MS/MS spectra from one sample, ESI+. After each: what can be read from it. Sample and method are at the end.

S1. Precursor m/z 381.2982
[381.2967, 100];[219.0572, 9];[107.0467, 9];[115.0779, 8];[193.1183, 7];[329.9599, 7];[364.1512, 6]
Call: The ion is C21H42NaO4+. This ion alone may not settle the call. tR 7.7 min.

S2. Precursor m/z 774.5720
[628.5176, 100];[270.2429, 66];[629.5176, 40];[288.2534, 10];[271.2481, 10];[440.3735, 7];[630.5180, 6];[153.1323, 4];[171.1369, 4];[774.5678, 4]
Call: Losses from the precursor: C6H10O4 to 628.5176. Peaks explained: 629.5176 C40H69O5+, 628.5176 C36H70NO7+, 270.2429 C16H32NO2+. [M+H]+ of C42H79NO11; a weak lead is Rhizoleucinoside, CCCCCCCC(CC(=O)NC(CO)CC(C)C)OC(=O)CC(CCCCCCC)OC(=O)CC(CCCCCCC)OC1OC(C)C(O)C(O)C1O or something close to it. Likely class: Fatty Acyls. tR 7.8 min.
Ranked candidates for C42H79NO11 [M+H]+: Rhizoleucinoside, CCCCCCCC(CC(=O)NC(CO)CC(C)C)OC(=O)CC(CCCCCCC)OC(=O)CC(CCCCCCC)OC1OC(C)C(O)C(O)C1O, p=56%; not listed, p=44%

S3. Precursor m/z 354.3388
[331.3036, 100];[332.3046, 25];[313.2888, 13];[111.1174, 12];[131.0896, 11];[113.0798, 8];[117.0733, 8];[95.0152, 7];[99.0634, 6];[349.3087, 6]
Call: Tentative composition C22H44NO2+. This scan alone may not settle the call. Much of the strong signal is not assigned to this ion. tR 7.8 min.

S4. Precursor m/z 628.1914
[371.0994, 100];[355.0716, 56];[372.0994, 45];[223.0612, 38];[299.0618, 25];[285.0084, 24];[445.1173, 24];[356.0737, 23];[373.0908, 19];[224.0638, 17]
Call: Not annotated. tR 8.0 min.

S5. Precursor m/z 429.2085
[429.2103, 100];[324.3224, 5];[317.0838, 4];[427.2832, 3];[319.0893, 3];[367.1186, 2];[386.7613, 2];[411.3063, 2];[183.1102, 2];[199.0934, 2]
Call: Tentative composition C20H38NaO4S2+. This ion alone may not settle the call. tR 8.1 min.

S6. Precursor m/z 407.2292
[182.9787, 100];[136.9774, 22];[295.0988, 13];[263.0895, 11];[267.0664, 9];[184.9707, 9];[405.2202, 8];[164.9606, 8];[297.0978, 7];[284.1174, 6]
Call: C20H39O4S2+; most likely C20H38O4S2 as [M+H]+. No structure assigned. This scan alone may not settle the call. tR 8.1 min.
Ranked candidates for C20H38O4S2 [M+H]+: CCCCC(CC)COC(=O)CSSCC(=O)OCC(CC)CCCC, p=24%; octyl 2-[(2-octoxy-2-oxoethyl)disulfanyl]acetate, CCCCCCCCOC(=O)CSSCC(=O)OCCCCCCCC, p=3%; CC(C)CC(C)CCOC(=O)CSSCC(=O)OCCC(C)CC(C)C, p=3%; not listed, p=70%

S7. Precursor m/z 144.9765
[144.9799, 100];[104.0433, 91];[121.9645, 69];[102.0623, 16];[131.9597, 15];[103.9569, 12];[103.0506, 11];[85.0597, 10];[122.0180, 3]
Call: Reads as inorganic or metal-containing ion. tR 8.4 min.

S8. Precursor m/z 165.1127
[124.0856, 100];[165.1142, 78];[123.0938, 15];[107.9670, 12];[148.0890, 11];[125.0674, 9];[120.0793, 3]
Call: Tentative composition C8H13N4+. This scan alone may not settle the call. tR 8.4 min.

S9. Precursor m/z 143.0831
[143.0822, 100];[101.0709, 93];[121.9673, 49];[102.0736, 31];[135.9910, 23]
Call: C6H11N2O2+; most likely C6H10N2O2 as [M+H]+. No structure assigned. tR 8.5 min.

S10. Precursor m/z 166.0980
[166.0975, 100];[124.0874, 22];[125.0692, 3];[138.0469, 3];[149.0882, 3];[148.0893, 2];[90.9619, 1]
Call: Losses from the precursor: C2H2O to 124.0874. Tentative composition C8H12N3O+. This scan alone may not settle the call. tR 8.5 min.

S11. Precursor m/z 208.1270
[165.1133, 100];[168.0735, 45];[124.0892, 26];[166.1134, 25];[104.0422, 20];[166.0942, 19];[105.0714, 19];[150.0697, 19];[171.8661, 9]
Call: The ion is C10H15N4O+. What was isolated is the M+1 isotope of that ion. tR 8.5 min.

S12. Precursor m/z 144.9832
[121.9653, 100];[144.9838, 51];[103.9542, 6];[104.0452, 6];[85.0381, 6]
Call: Tentative composition C5H2N2NaS+. This scan alone may not settle the call. Much of the strong signal is not assigned to this ion. tR 8.6 min.

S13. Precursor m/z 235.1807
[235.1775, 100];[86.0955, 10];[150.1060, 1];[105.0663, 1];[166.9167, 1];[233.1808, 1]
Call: By mass alone: 86.0955 C5H12N+. Commonly read as 86.0955 (leucine or isoleucine immonium), though other structures fit. Tentative formulas, best first: C14H23N2O+ 0.29. tR 8.7 min.

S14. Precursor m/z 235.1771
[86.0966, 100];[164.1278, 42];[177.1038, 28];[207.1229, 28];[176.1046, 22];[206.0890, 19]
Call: Losses from the precursor: C3H9N to 176.1046. By mass alone: 164.1278 C7H18NO3+, 86.0966 C5H12N+. Commonly read as 86.0966 (leucine or isoleucine immonium), though other structures fit. tR 8.7 min.

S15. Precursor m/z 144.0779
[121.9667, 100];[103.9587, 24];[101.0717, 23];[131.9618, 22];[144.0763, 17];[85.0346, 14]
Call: Reads as inorganic or metal-containing ion. tR 8.7 min.

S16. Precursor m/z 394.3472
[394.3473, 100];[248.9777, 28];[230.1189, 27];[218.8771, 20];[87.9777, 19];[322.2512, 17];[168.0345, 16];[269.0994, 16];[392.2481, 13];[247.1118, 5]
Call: Tentative composition C28H44N+. This scan alone may not settle the call. Much of the strong signal is not assigned to this ion. tR 8.8 min.

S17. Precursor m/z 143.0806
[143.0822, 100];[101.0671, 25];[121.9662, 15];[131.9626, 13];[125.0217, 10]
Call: The ion is C6H11N2O2+. This scan alone may not settle the call. tR 8.9 min.

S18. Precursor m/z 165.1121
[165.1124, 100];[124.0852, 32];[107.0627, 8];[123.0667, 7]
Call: Tentative composition C8H13N4+. This scan alone may not settle the call. tR 8.9 min.

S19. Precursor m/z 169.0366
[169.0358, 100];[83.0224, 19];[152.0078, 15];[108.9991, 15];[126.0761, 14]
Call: Tentative composition C5H5N4O3+. This scan alone may not settle the call. tR 9.0 min.

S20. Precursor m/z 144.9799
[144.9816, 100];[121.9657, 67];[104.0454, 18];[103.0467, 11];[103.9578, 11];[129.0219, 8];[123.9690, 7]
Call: Reads as inorganic or metal-containing ion. tR 9.0 min.

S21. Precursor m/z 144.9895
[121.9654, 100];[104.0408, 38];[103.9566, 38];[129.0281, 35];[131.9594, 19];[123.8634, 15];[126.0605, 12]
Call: Reads as inorganic or metal-containing ion. tR 9.1 min.

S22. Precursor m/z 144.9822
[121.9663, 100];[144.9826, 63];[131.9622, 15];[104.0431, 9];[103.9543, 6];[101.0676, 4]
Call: Reads as inorganic or metal-containing ion. tR 9.2 min.

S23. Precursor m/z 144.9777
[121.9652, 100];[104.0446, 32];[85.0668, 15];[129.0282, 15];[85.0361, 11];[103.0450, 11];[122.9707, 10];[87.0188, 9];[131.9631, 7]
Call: Reads as inorganic or metal-containing ion. tR 9.2 min.

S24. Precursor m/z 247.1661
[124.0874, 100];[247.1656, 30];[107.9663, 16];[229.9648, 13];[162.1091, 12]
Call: The ion is C12H19N6+. This scan alone may not settle the call. tR 9.2 min.

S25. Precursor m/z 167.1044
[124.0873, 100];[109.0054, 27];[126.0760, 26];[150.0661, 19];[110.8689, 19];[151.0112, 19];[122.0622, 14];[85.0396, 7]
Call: No annotation. tR 9.4 min.

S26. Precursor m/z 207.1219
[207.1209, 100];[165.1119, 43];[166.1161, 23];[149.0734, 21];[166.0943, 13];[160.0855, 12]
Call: Losses from the precursor: C2H2O to 165.1119. Tentative composition C8H16N4NaO+. This ion alone may not settle the call. tR 9.4 min.

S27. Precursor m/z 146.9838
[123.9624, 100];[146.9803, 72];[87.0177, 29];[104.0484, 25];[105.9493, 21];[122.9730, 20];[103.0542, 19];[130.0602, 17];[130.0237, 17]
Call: Reads as inorganic or metal-containing ion. This scan alone may not settle the call. tR 9.6 min.

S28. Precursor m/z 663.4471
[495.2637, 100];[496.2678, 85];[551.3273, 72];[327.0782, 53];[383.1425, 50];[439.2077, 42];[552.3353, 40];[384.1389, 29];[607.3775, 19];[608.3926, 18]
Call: Main product ions: 551.3273 C34H48O4P+, 495.2637 C30H40O4P+, 383.1425 C22H24O4P+. Likely Tris(2,4-di-tert-butylphenyl)phosphate, CC(C)(C)c1ccc(OP(=O)(Oc2ccc(C(C)(C)C)cc2C(C)(C)C)Oc2ccc(C(C)(C)C)cc2C(C)(C)C)c(C(C)(C)C)c1 (C42H63O4P, [M+H]+). tR 9.8 min.
Ranked candidates for C42H63O4P [M+H]+: Tris(2,4-di-tert-butylphenyl)phosphate, CC(C)(C)c1ccc(OP(=O)(Oc2ccc(C(C)(C)C)cc2C(C)(C)C)Oc2ccc(C(C)(C)C)cc2C(C)(C)C)c(C(C)(C)C)c1, p=78%; not listed, p=22%

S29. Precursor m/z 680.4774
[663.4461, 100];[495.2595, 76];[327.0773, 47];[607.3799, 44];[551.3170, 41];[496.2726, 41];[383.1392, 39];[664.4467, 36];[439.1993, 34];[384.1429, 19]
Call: Tentative composition C42H67NO4P+. This scan alone may not settle the call. tR 9.8 min.

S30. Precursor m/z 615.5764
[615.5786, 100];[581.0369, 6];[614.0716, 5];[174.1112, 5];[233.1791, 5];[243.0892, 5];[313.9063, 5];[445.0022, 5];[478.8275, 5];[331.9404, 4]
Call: The ion is C38H76N2NaO2+. This ion alone may not settle the call. tR 9.9 min.

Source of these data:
Instrument: maXis
Run type: blank
Title: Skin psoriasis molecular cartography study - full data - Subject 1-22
